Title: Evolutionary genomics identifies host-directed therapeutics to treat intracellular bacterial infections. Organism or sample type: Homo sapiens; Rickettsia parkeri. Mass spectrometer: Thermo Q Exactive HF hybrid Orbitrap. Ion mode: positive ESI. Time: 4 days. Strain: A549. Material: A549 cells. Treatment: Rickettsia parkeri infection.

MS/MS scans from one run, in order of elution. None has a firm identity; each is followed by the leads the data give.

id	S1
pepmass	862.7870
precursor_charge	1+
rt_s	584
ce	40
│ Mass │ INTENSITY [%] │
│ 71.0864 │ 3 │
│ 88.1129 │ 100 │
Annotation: Tentative composition C54H104NO6+. Confidence 0.83.

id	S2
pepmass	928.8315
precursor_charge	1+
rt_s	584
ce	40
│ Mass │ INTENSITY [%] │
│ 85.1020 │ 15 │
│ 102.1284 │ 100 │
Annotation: Tentative composition C59H110NO6+. Confidence 0.60.
Fragment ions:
- 85.1020 C6H13+

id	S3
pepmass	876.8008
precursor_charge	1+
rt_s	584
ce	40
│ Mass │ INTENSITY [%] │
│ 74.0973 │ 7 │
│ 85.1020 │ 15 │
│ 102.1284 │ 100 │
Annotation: Tentative composition C55H106NO6+. Likely class: Glycerolipids. Confidence 0.85.
Fragment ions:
- 85.1020 C6H13+

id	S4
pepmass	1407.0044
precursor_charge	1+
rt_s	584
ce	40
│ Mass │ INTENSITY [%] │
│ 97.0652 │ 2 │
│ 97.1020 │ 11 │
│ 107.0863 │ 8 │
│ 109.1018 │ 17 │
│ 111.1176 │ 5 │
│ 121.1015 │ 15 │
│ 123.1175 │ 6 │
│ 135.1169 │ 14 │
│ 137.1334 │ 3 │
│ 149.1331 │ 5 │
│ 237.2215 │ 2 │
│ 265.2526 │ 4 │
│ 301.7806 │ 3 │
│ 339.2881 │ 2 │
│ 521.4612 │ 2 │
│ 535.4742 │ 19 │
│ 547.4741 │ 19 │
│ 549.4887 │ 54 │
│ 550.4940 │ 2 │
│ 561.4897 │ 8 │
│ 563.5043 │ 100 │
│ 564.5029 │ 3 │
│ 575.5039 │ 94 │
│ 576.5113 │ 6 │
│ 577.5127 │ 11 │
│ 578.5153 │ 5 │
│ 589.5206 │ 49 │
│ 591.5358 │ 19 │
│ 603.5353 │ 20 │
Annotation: Small ions: 123.1175 C9H15+, 121.1015 C9H13+, 109.1018 C8H13+, 107.0863 C8H11+, 97.1020 C7H13+.

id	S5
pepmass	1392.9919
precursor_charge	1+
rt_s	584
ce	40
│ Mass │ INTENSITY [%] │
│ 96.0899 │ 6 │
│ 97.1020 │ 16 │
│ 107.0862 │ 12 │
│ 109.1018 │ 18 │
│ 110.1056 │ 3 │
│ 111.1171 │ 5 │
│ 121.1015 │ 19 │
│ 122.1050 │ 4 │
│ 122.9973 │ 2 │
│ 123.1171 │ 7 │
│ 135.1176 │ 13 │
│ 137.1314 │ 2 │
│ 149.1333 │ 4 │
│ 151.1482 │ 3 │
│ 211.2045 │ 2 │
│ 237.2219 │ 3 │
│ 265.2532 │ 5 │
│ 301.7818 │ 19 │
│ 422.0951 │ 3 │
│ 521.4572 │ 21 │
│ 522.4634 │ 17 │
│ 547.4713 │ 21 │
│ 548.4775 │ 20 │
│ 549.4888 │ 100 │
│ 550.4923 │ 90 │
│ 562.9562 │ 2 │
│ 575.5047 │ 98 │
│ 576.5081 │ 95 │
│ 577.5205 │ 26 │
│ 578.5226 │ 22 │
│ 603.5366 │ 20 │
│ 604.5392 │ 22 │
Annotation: The ion is C75H144NO17P2+. Much of the strong signal is not assigned to this ion.

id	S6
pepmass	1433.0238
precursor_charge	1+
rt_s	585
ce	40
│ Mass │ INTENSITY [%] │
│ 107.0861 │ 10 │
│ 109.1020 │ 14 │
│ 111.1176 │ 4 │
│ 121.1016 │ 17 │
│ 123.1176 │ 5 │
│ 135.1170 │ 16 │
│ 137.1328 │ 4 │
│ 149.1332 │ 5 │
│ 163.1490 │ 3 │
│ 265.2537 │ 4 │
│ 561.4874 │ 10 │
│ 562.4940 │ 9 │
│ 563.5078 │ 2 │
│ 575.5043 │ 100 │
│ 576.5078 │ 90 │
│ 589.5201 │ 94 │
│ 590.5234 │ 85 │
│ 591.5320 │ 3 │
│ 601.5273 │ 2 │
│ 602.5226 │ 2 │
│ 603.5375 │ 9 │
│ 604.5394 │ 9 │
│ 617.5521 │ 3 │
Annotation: Small ions: 121.1016 C9H13+, 109.1020 C8H13+, 107.0861 C8H11+.

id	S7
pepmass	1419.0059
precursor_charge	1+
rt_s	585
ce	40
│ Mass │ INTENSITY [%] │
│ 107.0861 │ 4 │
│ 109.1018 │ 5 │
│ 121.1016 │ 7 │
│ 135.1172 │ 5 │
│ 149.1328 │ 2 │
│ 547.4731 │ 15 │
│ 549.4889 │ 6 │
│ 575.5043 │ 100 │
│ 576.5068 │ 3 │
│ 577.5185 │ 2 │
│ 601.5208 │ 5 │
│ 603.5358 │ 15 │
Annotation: The ion is C77H146NO17P2+. Much of the strong signal is not assigned to this ion.

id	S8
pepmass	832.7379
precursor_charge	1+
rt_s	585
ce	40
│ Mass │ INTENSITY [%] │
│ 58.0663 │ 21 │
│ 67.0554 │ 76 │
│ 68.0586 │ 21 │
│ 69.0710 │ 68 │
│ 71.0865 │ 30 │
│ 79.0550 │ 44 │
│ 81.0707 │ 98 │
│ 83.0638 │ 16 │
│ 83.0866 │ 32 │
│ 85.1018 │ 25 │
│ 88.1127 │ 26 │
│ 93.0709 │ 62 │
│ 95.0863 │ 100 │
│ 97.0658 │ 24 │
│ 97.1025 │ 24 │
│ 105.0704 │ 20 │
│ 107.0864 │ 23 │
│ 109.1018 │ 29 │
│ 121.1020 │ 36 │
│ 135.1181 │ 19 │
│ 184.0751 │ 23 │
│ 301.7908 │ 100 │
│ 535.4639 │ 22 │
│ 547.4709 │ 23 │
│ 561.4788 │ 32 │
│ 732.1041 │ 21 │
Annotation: Tentative composition C52H98NO6+. Confidence 0.62.
Fragment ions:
- 561.4788 C35H63NO4+•
- 535.4639 C33H61NO4+•
- 184.0751 C9H12O4+•
- 135.1181 C10H15+
- 121.1020 C9H13+
- 109.1018 C8H13+
- 107.0864 C8H11+
- 105.0704 C8H9+
- 97.1025 C7H13+
- 97.0658 C6H9O+
- 95.0863 C7H11+
- 93.0709 C7H9+
- 85.1018 C6H13+
- 83.0866 C6H11+
- 81.0707 C6H9+
- 79.0550 C6H7+
- 71.0865 C5H11+
- 69.0710 C5H9+
- 67.0554 C5H7+

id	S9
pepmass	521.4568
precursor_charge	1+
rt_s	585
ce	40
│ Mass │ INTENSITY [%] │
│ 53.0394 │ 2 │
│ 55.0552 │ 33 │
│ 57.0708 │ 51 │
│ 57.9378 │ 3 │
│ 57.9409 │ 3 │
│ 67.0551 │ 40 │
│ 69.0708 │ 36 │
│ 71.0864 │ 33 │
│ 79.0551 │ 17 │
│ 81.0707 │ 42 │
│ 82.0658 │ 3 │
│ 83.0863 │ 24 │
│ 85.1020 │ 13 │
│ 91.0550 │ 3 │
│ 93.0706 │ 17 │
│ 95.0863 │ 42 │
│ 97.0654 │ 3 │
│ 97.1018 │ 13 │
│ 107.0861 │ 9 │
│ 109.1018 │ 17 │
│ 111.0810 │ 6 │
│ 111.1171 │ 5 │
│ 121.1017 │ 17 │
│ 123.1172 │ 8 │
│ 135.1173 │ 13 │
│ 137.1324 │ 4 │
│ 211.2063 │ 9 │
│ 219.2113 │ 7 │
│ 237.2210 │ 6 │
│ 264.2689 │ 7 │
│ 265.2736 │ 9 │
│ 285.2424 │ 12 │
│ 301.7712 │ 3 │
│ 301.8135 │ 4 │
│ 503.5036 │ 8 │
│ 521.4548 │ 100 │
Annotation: Small ions: 135.1173 C10H15+, 123.1172 C9H15+, 121.1017 C9H13+, 111.1171 C8H15+, 111.0810 C7H11O+, 109.1018 C8H13+, 107.0861 C8H11+, 97.1018 C7H13+, 97.0654 C6H9O+, 95.0863 C7H11+, 93.0706 C7H9+, 91.0550 C7H7+, 85.1020 C6H13+, 83.0863 C6H11+, 82.0658 C5H8N+, 81.0707 C6H9+, 79.0551 C6H7+, 71.0864 C5H11+, 69.0708 C5H9+, 67.0551 C5H7+.

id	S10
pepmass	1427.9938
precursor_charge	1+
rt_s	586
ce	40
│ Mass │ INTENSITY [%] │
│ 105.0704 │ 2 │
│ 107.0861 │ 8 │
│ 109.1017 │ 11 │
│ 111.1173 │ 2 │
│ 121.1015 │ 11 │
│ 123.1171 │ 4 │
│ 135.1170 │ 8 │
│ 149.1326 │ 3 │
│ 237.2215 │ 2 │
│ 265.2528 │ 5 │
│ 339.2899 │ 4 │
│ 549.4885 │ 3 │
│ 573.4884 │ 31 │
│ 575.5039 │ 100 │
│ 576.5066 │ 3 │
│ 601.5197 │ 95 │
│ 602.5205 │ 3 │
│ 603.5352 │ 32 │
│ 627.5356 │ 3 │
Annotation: The ion is C79H145O17P2+. Much of the strong signal is not assigned to this ion.

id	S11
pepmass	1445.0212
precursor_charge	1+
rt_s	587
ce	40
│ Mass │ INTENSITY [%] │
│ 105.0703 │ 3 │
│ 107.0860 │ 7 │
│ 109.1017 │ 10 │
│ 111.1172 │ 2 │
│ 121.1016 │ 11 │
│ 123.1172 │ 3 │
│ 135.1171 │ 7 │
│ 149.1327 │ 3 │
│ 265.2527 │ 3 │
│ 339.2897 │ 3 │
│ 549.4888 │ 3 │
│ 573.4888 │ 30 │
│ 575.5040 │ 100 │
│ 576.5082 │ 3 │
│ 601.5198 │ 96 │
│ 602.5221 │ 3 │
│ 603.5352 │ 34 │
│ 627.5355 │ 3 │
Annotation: The ion is C79H148NO17P2+. Much of the strong signal is not assigned to this ion.

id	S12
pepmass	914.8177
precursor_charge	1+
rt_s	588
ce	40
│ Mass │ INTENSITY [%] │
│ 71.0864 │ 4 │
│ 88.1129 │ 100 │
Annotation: Tentative composition C58H108NO6+. Likely class: Glycerolipids. Confidence 0.88.

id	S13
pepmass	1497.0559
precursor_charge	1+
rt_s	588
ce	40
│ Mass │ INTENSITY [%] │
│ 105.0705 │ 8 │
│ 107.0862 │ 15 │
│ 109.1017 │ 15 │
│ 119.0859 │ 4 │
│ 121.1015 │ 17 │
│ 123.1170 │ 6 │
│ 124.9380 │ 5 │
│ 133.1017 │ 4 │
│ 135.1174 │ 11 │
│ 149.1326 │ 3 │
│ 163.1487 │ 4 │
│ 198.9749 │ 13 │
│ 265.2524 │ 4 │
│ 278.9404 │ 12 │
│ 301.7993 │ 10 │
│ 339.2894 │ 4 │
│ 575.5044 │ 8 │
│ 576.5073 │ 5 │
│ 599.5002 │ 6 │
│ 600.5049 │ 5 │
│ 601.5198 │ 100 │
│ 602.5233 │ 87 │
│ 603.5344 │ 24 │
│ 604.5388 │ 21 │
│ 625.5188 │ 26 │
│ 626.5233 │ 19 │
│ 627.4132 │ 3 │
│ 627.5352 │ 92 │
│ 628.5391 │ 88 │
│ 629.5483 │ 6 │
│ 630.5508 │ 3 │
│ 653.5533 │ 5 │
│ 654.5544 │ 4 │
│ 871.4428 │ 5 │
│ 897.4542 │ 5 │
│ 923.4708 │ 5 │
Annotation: Tentative composition C83H152NO17P2+. Much of the strong signal is not assigned to this ion.

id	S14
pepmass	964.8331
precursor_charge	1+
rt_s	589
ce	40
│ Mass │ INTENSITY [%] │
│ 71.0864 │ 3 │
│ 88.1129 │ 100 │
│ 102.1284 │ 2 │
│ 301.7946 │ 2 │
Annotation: Tentative composition C62H110NO6+. Confidence 0.72.

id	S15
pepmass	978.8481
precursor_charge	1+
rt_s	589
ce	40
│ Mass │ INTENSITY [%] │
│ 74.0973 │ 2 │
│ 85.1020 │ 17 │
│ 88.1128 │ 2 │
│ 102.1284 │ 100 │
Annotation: Tentative composition C63H112NO6+. Confidence 0.84.
Fragment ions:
- 85.1020 C6H13+

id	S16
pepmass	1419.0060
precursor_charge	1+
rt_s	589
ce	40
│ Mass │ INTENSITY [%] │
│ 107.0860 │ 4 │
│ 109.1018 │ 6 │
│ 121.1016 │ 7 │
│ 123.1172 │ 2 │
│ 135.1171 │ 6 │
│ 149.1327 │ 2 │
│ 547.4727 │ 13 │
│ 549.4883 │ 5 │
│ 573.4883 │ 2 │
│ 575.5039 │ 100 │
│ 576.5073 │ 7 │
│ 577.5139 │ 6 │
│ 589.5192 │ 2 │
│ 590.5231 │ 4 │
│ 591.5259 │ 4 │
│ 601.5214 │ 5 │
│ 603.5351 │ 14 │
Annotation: The ion is C77H146NO17P2+. Much of the strong signal is not assigned to this ion.
